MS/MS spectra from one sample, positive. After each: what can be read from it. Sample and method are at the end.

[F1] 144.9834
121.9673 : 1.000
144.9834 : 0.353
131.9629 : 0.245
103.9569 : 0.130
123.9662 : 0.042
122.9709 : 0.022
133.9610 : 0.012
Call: Best ion formula, uncertain: C5H2N2NaS+. The call may need more than this one scan. Much of the strong signal is not assigned to this ion. Retention time: 10.8 min.

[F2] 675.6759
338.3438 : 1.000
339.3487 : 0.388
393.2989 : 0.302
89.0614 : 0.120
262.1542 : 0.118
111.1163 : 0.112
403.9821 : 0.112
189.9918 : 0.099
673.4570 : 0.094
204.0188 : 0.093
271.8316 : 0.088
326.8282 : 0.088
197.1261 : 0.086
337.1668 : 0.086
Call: Best ion formula, uncertain: C44H87N2O2+. Retention time: 10.7 min.
Peak formulas, by exact mass: 338.3438: C22H44NO+

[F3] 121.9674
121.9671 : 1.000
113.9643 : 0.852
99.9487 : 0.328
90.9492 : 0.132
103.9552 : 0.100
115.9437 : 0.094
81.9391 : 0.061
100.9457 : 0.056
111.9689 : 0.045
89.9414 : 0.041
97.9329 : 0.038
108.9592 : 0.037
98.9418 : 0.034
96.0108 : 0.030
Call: Reads as inorganic or metal-containing ion. Retention time: 10.7 min.

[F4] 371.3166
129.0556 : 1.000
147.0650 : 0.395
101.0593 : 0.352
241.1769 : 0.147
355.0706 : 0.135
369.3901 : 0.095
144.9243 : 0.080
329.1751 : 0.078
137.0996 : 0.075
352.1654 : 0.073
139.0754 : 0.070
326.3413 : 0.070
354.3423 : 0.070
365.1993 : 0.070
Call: Composition C22H43O4+; not identified further. Retention time: 10.6 min.

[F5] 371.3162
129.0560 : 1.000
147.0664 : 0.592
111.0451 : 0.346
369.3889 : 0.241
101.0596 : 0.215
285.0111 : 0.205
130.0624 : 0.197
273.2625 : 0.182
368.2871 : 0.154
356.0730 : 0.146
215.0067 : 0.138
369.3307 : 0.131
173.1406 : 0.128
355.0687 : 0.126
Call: Best ion formula, uncertain: C22H43O4+. Retention time: 10.6 min.

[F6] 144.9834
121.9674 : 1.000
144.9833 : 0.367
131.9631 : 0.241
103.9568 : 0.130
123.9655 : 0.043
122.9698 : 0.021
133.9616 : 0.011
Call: Best ion formula, uncertain: C5H2N2NaS+. The call may need more than this one scan. Much of the strong signal is not assigned to this ion. Retention time: 10.7 min.

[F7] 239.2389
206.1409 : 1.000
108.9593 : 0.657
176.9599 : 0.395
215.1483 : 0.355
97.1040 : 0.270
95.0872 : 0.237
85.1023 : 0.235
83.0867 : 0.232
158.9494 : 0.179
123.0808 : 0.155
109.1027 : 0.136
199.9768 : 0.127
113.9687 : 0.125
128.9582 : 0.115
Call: Formula: undetermined. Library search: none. Retention time: 10.7 min.

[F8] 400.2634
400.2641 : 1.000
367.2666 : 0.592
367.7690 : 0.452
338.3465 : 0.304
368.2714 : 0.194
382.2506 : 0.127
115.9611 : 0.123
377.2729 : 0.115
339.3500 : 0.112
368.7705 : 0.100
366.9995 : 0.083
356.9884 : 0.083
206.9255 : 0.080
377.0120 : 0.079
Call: Formula: undetermined. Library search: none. Retention time: 10.8 min.

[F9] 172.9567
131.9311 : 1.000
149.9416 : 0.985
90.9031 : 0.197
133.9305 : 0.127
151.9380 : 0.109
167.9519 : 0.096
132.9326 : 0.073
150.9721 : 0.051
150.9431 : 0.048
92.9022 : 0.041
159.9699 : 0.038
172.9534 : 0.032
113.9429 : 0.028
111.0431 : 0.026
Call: Reads as inorganic or metal-containing ion. Retention time: 10.7 min.

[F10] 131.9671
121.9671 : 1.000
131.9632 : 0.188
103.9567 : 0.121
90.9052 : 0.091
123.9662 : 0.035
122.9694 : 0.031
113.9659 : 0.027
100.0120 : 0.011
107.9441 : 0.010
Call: Reads as inorganic or metal-containing ion. Retention time: 10.6 min.

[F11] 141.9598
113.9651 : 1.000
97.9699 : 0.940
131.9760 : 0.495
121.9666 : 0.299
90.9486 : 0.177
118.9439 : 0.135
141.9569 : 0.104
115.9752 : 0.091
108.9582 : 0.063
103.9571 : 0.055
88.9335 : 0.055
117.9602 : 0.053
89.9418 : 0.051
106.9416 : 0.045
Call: Reads as inorganic or metal-containing ion. Retention time: 10.6 min.

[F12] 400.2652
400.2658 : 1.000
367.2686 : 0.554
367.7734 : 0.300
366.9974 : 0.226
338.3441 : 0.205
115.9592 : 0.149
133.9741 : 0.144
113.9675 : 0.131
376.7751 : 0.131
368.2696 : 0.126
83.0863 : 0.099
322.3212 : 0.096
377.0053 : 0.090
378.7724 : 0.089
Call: Formula: undetermined. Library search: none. Retention time: 10.6 min.

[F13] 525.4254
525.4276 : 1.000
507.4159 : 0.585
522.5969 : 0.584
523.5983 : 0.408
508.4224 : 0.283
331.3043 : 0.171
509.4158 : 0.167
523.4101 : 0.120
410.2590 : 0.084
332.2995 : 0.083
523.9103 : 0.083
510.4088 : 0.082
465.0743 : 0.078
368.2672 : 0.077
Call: Best ion formula, uncertain: C30H57N2O5+. This scan alone may not settle the call. Retention time: 10.6 min.

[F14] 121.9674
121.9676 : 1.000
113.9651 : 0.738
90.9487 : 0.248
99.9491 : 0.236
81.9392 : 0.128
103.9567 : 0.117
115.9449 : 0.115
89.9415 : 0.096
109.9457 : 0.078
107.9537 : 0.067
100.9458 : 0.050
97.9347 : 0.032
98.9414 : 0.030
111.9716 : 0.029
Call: Reads as inorganic or metal-containing ion. Retention time: 10.8 min.

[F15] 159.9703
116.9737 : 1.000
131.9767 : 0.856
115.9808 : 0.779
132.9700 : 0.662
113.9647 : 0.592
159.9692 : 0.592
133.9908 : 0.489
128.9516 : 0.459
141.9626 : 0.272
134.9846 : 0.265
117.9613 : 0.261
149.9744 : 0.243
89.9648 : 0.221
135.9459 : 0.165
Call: Precursor loses CO to 131.9767, C2H2O to 117.9613, CO2 to 115.9808, CH2O2 to 113.9647. Formula: undetermined. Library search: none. Retention time: 10.6 min.

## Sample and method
Instrument: maXis 4G
Study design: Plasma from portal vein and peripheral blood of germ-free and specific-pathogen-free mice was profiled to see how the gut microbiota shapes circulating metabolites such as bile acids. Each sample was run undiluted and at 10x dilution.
Run type: blank
Study: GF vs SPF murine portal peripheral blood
